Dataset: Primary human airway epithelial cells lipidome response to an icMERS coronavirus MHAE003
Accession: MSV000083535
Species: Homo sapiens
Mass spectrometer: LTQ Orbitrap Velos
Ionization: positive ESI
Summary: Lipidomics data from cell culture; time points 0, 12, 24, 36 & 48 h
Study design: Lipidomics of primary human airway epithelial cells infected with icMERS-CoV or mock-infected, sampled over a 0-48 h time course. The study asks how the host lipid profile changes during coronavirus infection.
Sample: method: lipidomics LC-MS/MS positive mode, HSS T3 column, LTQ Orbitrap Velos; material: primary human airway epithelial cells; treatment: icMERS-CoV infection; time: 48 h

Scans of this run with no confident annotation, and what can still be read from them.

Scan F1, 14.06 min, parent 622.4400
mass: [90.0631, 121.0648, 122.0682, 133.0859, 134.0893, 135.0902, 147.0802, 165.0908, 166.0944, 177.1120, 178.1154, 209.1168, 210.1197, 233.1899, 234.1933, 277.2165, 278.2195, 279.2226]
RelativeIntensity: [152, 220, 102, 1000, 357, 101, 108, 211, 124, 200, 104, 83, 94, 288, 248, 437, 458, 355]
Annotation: Ion C32H62NO10+, likely [M+NH4]+ of C32H58O10; structure open. The selected precursor is its M+2 isotope peak. Confidence 0.78.

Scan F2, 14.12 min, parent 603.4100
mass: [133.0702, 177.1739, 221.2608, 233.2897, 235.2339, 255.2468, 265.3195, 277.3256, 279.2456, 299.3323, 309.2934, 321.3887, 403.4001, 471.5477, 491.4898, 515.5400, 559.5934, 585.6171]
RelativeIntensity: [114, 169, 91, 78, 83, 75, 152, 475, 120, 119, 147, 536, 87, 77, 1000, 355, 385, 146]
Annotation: Tentative composition C32H59O10+. A better scan would help confirm this. Much of the strong signal is not assigned to this ion.

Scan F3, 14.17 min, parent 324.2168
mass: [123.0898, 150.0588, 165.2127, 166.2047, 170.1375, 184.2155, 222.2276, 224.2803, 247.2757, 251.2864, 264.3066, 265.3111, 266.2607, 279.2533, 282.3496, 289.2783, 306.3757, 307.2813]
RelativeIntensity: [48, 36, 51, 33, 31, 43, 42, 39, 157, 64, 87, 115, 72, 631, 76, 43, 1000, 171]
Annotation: Tentative composition C18H30NO4+. A better scan would help confirm this. Much of the strong signal is not assigned to this ion.

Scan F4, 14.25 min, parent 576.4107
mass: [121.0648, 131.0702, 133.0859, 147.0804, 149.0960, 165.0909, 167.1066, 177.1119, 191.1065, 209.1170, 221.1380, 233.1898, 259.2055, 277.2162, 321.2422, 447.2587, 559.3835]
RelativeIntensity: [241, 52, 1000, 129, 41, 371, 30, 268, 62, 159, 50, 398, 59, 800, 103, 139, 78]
ann: ["C8H9O+", "C6H11O3+", "C6H13O3+", "C10H11O+", "C10H13O+", "C10H13O2+", null, "C8H17O4+", "C12H15O2+", "C12H17O3+", "C10H21O5+", "C16H25O+", "C18H27O+", "C18H29O2+", null, "C22H39O9+", "C30H55O9+ loss of NH3"]
Annotation: Tentatively Anapoe-X-114, CC(C)(C)CC(C)(C)c1ccc(OCCOCCOCCOCCOCCOCCOCCOCCO)cc1 (C30H54O9, [M+NH4]+). Confidence 0.61.
Candidates for C30H54O9 [M+NH4]+, with the chance of each: Anapoe-X-114, CC(C)(C)CC(C)(C)c1ccc(OCCOCCOCCOCCOCCOCCOCCOCCO)cc1, p=0.61 | other, p=0.39

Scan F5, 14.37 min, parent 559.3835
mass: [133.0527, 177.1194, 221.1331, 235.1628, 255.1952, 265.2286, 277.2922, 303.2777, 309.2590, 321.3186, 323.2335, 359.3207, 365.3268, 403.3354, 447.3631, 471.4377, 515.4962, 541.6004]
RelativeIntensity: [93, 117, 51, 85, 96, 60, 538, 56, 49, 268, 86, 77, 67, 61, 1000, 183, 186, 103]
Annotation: Composition C30H55O9+; not identified further. A better scan would help confirm this. Much of the strong signal is not assigned to this ion.

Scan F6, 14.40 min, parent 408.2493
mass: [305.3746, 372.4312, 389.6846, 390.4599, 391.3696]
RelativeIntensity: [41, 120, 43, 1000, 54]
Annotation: Tentative composition C21H34N3O5+. A better scan would help confirm this. Much of the strong signal is not assigned to this ion.

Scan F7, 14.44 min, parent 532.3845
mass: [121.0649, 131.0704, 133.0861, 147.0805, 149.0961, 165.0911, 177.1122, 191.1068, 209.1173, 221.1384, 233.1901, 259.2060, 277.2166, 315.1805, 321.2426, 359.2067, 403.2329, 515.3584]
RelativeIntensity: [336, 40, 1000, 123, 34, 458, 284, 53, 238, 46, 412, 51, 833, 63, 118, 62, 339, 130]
ann: ["C8H9O+", "C6H11O3+", null, "C10H11O+", null, "C10H13O2+", null, "C12H15O2+", "C12H17O3+", null, "C16H25O+ (piece *CCOc1ccc(C(C)(C)CC(C)(C)C)cc1)", "C18H27O+", "C18H29O2+ (piece *CCOCCOc1ccc(C(C)(C)CC(C)(C)C)cc1)", "C16H27O6+", null, "C18H31O7+", "C20H35O8+ (piece *c1ccc(OCCOCCOCCOCCOCCOCCOCCO)cc1)", "C28H51O8+ loss of NH3"]
Annotation: Likely CC(C)(C)CC(C)(C)c1ccc(OCCOCCOCCOCCOCCOCCOCCO)cc1 (C28H50O8, [M+NH4]+). Confidence 0.74.
Candidates for C28H50O8 [M+NH4]+, with the chance of each: CC(C)(C)CC(C)(C)c1ccc(OCCOCCOCCOCCOCCOCCOCCO)cc1, p=0.74 | other, p=0.26

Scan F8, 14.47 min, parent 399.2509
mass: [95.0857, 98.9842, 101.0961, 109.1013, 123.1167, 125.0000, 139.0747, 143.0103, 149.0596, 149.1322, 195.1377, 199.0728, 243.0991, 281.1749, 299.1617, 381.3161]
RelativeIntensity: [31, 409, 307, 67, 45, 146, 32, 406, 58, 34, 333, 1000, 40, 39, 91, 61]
ann: [null, "H4O4P+", "C6H13O+ (piece *CCOCCCC)", "C8H13+", "C9H15+", "C2H6O4P+", null, "C2H8O5P+", "C9H9O2+", null, "C12H19O2+", "C6H16O5P+", "C8H20O6P+", null, "C12H28O6P+ (piece *OP(=O)(OCCOCCCC)OCCOCCCC)", null]
Annotation: Likely Tri(butoxyethyl)phosphate, CCCCOCCOP(=O)(OCCOCCCC)OCCOCCCC (C18H39O7P, [M+H]+). Confidence 0.87.
Candidates for C18H39O7P [M+H]+, with the chance of each: Tri(butoxyethyl)phosphate, CCCCOCCOP(=O)(OCCOCCCC)OCCOCCCC, p=0.87 | other, p=0.13

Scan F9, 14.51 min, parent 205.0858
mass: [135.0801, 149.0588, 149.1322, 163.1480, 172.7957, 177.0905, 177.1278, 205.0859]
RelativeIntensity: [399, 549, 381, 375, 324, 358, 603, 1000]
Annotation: Tentative composition C12H13O3+.

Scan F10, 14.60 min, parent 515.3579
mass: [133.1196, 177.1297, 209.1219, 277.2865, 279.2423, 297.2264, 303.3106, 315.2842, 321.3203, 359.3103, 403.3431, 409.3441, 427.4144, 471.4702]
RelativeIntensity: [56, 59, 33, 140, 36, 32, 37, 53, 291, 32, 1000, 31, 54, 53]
ann: [null, null, null, null, null, null, null, null, null, null, "C23H47O5+", null, null, null]
Annotation: Tentatively CC(C)(C)CC(C)(C)c1ccc(OCCOCCOCCOCCOCCOCCOCCO)cc1 (C28H50O8, [M+H]+). Likely class: Benzene and substituted derivatives. A better scan would help confirm this. Confidence 0.61.
Candidates for C28H50O8 [M+H]+, with the chance of each: CC(C)(C)CC(C)(C)c1ccc(OCCOCCOCCOCCOCCOCCOCCO)cc1, p=0.61 | CCCCCCCCc1ccc(OCCOCCOCCOCCOCCOCCOCCO)cc1, p=0.03 | other, p=0.36

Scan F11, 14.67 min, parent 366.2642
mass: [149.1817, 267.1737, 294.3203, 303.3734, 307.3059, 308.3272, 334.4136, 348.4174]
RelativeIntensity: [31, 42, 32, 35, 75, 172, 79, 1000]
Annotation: Tentative composition C21H36NO4+. A better scan would help confirm this. Much of the strong signal is not assigned to this ion.

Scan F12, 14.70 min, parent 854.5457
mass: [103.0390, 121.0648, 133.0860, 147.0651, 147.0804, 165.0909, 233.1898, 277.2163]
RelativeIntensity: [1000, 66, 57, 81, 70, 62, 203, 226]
ann: ["C4H7O3+", "C8H9O+", "C6H13O3+", "C6H11O4+", "C10H11O+", "C10H13O2+", "C16H25O+", "C18H29O2+"]
Annotation: [M+NH4]+ of C42H76O16; a weak lead is CCCCCCCCc1ccc(OCCOCCOCCOCCOCCOCCOCCOCCOCCOCCOCCOCCOCCOCC(=O)O)cc1 or something close to it. Confidence 0.51.
Candidates for C42H76O16 [M+NH4]+, with the chance of each: CCCCCCCCc1ccc(OCCOCCOCCOCCOCCOCCOCCOCCOCCOCCOCCOCCOCCOCC(=O)O)cc1, p=0.30 | CC(C)(C)CC(C)(C)c1ccc(OCCOCCOCCOCCOCCOCCOCCOCCOCCOCCOCCOCCOCCOCC(=O)O)cc1 (in silico), p=0.12 | other, p=0.58

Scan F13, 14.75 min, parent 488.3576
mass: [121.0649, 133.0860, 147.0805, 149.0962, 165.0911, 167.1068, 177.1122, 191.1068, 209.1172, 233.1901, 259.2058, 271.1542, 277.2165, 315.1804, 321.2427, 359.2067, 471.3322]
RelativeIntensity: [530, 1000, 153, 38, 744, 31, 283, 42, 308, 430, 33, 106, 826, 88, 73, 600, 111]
ann: ["C8H9O+", null, "C10H11O+", null, "C10H13O2+", null, null, "C12H15O2+", "C12H17O3+", "C16H25O+ (piece *CCOc1ccc(C(C)(C)CC(C)(C)C)cc1)", null, "C14H23O5+", null, "C16H27O6+", null, "C18H31O7+ (piece *c1ccc(OCCOCCOCCOCCOCCOCCO)cc1)", "C26H47O7+ loss of NH3"]
Annotation: Likely CC(C)(C)CC(C)(C)c1ccc(OCCOCCOCCOCCOCCOCCO)cc1 (C26H46O7, [M+NH4]+). Confidence 0.73.
Candidates for C26H46O7 [M+NH4]+, with the chance of each: CC(C)(C)CC(C)(C)c1ccc(OCCOCCOCCOCCOCCOCCO)cc1, p=0.73 | other, p=0.27

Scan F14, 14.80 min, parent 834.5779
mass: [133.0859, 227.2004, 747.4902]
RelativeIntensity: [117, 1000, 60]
ann: ["C6H13O3+", "C14H27O2+", null]
Annotation: [M+NH4]+ of C40H80O16; a weak lead is CCCCCCCCCCCC(=O)OCCOCCOCCOCCOCCOCCOCCOCCOCCOCCOCCOCCOCCOCCO or something close to it. Confidence 0.51.
Candidates for C40H80O16 [M+NH4]+, with the chance of each: CCCCCCCCCCCC(=O)OCCOCCOCCOCCOCCOCCOCCOCCOCCOCCOCCOCCOCCOCCO, p=0.51 | other, p=0.49

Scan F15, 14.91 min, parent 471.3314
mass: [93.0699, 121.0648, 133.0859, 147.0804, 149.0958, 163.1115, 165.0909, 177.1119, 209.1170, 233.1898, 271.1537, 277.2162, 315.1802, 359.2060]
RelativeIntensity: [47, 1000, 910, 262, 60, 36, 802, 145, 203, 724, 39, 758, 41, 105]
ann: ["C7H9+", "C8H9O+", null, "C10H11O+", "C10H13O+", null, "C10H13O2+", null, "C12H17O3+", "C16H25O+", null, "C18H29O2+", "C16H27O6+", "C18H31O7+"]
Annotation: Tentatively CC(C)(C)CC(C)(C)c1ccc(OCCOCCOCCOCCOCCOCCO)cc1 (C26H46O7, [M+H]+). Likely class: Benzene and substituted derivatives. Confidence 0.67.
Candidates for C26H46O7 [M+H]+, with the chance of each: CC(C)(C)CC(C)(C)c1ccc(OCCOCCOCCOCCOCCOCCO)cc1, p=0.67 | other, p=0.33

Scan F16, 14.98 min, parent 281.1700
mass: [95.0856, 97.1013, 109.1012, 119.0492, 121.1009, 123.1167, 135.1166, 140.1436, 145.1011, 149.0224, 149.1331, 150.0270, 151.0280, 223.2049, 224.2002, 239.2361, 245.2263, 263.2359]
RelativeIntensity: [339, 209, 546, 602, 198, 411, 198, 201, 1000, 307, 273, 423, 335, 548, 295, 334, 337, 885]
ann: ["C7H11+", "C7H13+", "C8H13+", "C8H7O+", "C9H13+", "C9H15+", "C10H15+", null, "C11H13+", null, "C11H17+", null, null, null, null, null, null, null]
Annotation: Tentative composition C14H26NaO4+. The call may need more than this one scan. Confidence 0.51.

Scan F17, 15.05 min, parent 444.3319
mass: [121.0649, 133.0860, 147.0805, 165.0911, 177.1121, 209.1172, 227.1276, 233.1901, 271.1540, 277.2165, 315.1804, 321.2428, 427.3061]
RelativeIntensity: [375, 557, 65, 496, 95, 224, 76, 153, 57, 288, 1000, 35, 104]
ann: ["C8H9O+", null, "C10H11O+", "C10H13O2+", null, "C12H17O3+", "C12H19O4+", "C16H25O+ (piece *CCOc1ccc(C(C)(C)CC(C)(C)C)cc1)", "C14H23O5+", null, "C16H27O6+ (piece *c1ccc(OCCOCCOCCOCCOCCO)cc1)", null, "C24H43O6+ loss of NH3"]
Annotation: Likely CC(C)(C)CC(C)(C)c1ccc(OCCOCCOCCOCCOCCO)cc1 (C24H42O6, [M+NH4]+). Confidence 0.71.
Candidates for C24H42O6 [M+NH4]+, with the chance of each: CC(C)(C)CC(C)(C)c1ccc(OCCOCCOCCOCCOCCO)cc1, p=0.71 | CCCCCC(C)(C)c1ccc(OCCOCCOCCOCCOCCO)cc1, p=0.04 | other, p=0.25

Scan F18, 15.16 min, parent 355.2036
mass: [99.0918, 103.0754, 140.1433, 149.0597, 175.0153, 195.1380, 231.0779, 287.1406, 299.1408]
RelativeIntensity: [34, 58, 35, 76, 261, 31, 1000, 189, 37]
ann: [null, null, null, null, "C6H8O4P+", null, "C10H16O4P+", "C14H24O4P+ loss of C5H8", null]
Annotation: Tentative composition C19H32O4P+. Confidence 0.61.

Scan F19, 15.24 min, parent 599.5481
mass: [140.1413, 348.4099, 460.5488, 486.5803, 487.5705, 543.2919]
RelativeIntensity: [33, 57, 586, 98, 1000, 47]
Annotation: Tentative composition C35H67N8+. A better scan would help confirm this. Much of the strong signal is not assigned to this ion.

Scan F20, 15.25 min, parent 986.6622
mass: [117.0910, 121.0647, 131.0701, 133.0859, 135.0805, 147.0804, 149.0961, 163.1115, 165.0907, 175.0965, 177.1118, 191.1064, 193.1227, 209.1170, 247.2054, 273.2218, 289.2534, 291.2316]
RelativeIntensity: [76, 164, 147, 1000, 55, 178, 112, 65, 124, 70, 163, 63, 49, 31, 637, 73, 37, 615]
ann: ["C6H13O2+", "C8H9O+", "C6H11O3+", "C6H13O3+", "C9H11O+", "C10H11O+", "C10H13O+", "C11H15O+", "C10H13O2+", "C8H15O4+", "C8H17O4+", "C12H15O2+", "C12H17O2+", null, "C17H27O+", "C19H29O+", null, "C19H31O2+"]
Annotation: Tentatively CCCCCCCCCc1ccc(OCCOCCOCCOCCOCCOCCOCCOCCOCCOCCOCCOCCOCCOCCOCCOCCOCCO)cc1 (C49H92O18, [M+NH4]+). Confidence 0.60.
Candidates for C49H92O18 [M+NH4]+, with the chance of each: CCCCCCCCCc1ccc(OCCOCCOCCOCCOCCOCCOCCOCCOCCOCCOCCOCCOCCOCCOCCOCCOCCO)cc1, p=0.60 | other, p=0.40

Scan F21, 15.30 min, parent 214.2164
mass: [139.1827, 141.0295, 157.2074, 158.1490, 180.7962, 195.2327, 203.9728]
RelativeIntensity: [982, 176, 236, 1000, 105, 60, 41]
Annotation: Tentative composition C13H28NO+. A better scan would help confirm this. Much of the strong signal is not assigned to this ion.

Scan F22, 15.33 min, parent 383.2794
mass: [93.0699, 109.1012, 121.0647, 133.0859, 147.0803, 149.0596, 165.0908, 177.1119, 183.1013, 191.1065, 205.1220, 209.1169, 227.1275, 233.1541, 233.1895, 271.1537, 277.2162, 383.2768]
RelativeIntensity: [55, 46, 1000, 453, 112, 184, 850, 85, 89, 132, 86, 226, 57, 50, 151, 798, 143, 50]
ann: ["C7H9+", "C8H13+", "C8H9O+", null, "C10H11O+", "C9H9O2+", "C10H13O2+", null, "C10H15O3+", "C12H15O2+", "C13H17O2+", "C12H17O3+", "C12H19O4+", null, "C16H25O+ (piece *CCOc1ccc(C(C)(C)CC(C)(C)C)cc1)", "C14H23O5+ (piece *c1ccc(OCCOCCOCCOCCO)cc1)", "C18H29O2+ (piece *CCOCCOc1ccc(C(C)(C)CC(C)(C)C)cc1)", "C22H39O5+ (precursor)"]
Annotation: Likely Triton X-45(n=4), CC(C)(C)CC(C)(C)c1ccc(OCCOCCOCCOCCO)cc1 (C22H38O5, [M+H]+). Confidence 0.75.
Candidates for C22H38O5 [M+H]+, with the chance of each: Triton X-45(n=4), CC(C)(C)CC(C)(C)c1ccc(OCCOCCOCCOCCO)cc1, p=0.75 | other, p=0.25

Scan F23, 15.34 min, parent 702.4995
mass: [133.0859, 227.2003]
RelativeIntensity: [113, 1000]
ann: ["C6H13O3+", "C14H27O2+"]
Annotation: [M+NH4]+ of C34H68O13; probably CCCCCCCCCCCC(=O)OCCOCCOCCOCCOCCOCCOCCOCCOCCOCCOCCO or a near isomer. Confidence 0.75.
Candidates for C34H68O13 [M+NH4]+, with the chance of each: CCCCCCCCCCCC(=O)OCCOCCOCCOCCOCCOCCOCCOCCOCCOCCOCCO, p=0.75 | other, p=0.25

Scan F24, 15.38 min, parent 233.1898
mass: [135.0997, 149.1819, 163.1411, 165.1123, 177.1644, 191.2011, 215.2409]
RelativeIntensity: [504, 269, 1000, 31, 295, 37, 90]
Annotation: Composition C16H25O+; not identified further. A better scan would help confirm this. Much of the strong signal is not assigned to this ion.

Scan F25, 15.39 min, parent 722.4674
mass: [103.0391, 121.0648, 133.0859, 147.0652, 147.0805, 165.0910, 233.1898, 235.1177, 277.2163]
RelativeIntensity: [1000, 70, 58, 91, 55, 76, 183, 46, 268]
ann: ["C4H7O3+", "C8H9O+", "C6H13O3+", "C6H11O4+", "C10H11O+", "C10H13O2+", "C16H25O+", "C10H19O6+", "C18H29O2+"]
Annotation: Tentatively CC(C)(C)CC(C)(C)c1ccc(OCCOCCOCCOCCOCCOCCOCCOCCOCCOCCOCC(=O)O)cc1 (C36H64O13, [M+NH4]+). Confidence 0.54.
Candidates for C36H64O13 [M+NH4]+, with the chance of each: CC(C)(C)CC(C)(C)c1ccc(OCCOCCOCCOCCOCCOCCOCCOCCOCCOCCOCC(=O)O)cc1, p=0.54 | CCCCCCCCc1ccc(OCCOCCOCCOCCOCCOCCOCCOCCOCCOCCOCC(=O)O)cc1, p=0.14 | other, p=0.32
